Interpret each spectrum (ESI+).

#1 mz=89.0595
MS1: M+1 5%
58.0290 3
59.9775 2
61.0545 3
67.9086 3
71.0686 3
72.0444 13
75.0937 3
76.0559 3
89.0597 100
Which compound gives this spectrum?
Composition C4H9O2+; not identified further. This ion alone may not settle the call. Elutes at 647 s.

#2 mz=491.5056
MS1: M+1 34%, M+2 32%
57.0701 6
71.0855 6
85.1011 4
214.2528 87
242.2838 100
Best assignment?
Low-mass fragments fit 71.0855 C5H11+, 57.0701 C4H9+. Formula candidates: C31H63N4+ (100% of fragment height). Elutes at 648 s.

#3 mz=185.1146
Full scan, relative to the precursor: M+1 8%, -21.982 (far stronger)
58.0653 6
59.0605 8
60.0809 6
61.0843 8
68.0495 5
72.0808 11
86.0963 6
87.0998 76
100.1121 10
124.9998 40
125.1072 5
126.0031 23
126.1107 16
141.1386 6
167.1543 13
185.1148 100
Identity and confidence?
Low-mass fragments fit 125.1072 C7H13N2+, 60.0809 C3H10N+. Elutes at 648 s.

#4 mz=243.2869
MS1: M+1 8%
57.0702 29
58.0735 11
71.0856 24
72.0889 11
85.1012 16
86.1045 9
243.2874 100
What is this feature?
Composition C16H36N+; not identified further. Class: Organonitrogen compounds. What was isolated is the M+1 isotope of that ion. Elutes at 649 s.

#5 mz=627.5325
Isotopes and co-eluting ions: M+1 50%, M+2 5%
55.0545 25 C4H7+
57.0701 100 C4H9+
67.0543 70 C5H7+
69.0699 42 C5H9+
71.0855 88 C5H11+
79.0542 50 C6H7+
81.0698 81 C6H9+
83.0854 32 C6H11+
85.1011 54 C6H13+
91.0541 73 C7H7+
93.0698 51 C7H9+
95.0854 94 C7H11+
97.0647 12 C6H9O+
97.1011 26 C7H13+
105.0698 43 C8H9+
107.0854 22 C8H11+
109.1011 39 C8H13+
117.0698 15 C9H9+
119.0855 45 C9H11+
121.1011 19 C9H13+
123.1167 14 C9H15+
131.0855 17 C10H11+
133.1011 28 C10H13+
135.1167 8 C10H15+
145.1011 9 C11H13+
147.1167 11 C11H15+
203.1792 8 C15H23+
341.3040 15 C21H41O3+
What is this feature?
Best ion formula, uncertain: C41H71O4+. Elutes at 650 s.

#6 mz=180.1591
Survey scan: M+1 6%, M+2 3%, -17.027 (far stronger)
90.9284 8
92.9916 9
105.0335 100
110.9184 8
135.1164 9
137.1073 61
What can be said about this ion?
Unassigned. Elutes at 650 s.

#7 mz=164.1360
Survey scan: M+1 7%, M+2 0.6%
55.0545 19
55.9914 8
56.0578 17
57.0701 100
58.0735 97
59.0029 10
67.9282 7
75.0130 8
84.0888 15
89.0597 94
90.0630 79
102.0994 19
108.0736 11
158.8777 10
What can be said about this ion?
Mass differences fit C4H8 to 108.0736. Elutes at 652 s.

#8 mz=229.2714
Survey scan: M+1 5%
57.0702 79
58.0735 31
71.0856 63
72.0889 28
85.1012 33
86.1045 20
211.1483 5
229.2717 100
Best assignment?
Composition C15H34N+; not identified further. Class: Organonitrogen compounds. What was isolated is the M+1 isotope of that ion. Elutes at 653 s.

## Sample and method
Sample origin: Mus musculus
MS platform: Thermo Exactive Plus Orbitrap
Run details: time: 9 h; material: bone marrow-derived macrophages; treatment: cystine starvation; genotype: wild type; method: HILIC, positive mode; chromatography: HILIC; XBridge BEH Amide (150 x 2.1mm, 2.5um)
Study: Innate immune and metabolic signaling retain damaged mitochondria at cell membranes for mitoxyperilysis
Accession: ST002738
